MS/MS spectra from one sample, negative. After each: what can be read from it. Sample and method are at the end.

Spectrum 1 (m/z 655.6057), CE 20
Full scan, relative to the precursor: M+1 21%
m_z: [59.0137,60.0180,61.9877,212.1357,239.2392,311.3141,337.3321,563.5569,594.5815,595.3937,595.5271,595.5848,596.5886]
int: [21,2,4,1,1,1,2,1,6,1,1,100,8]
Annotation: Mass differences fit C2H4O2 to 595.5848. Small ions: 59.0137 C2H3O2-. No confident formula. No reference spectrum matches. Elutes at 721 s.

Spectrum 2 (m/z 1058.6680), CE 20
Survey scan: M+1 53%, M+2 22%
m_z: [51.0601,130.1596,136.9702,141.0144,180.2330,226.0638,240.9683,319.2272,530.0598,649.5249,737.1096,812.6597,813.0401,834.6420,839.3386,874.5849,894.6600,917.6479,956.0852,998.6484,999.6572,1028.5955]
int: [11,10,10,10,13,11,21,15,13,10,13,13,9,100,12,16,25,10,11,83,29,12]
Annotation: Mass differences fit C2H4O2 to 998.6484. Small ions: 130.1596 C8H20N-. No confident formula. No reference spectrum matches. Elutes at 722 s.

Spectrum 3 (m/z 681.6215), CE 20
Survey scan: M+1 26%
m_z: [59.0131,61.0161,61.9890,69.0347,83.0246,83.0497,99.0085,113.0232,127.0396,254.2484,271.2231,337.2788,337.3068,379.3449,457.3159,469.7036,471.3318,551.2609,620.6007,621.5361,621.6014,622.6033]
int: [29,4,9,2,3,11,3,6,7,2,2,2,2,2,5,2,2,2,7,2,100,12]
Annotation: Ion formula probably C42H82NO5-. The selected precursor is its M+1 isotope peak. Elutes at 722 s.

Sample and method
Study organism: Mesocricetus auratus
Acquired on: Agilent 6545 QTOF
Preparation in this study: Right brain hemisphere snap-frozen, lipids extracted at CEMBIO; reversed-phase UHPLC (Poroshell 120 EC-C18) with Agilent 6545 QTOF-MS, positive and negative ESI, iterative MS/MS.
Run details: chromatography: Reversed phase; Agilent InfinityLab Poroshell 120 EC-C18 (100 x 3mm,2.7um); material: Brain
Data set: Advanced Lipidomics Using UHPLC-ESI-QTOF-MS/MS Reveals Novel Lipids in Hibernating Syrian Hamsters
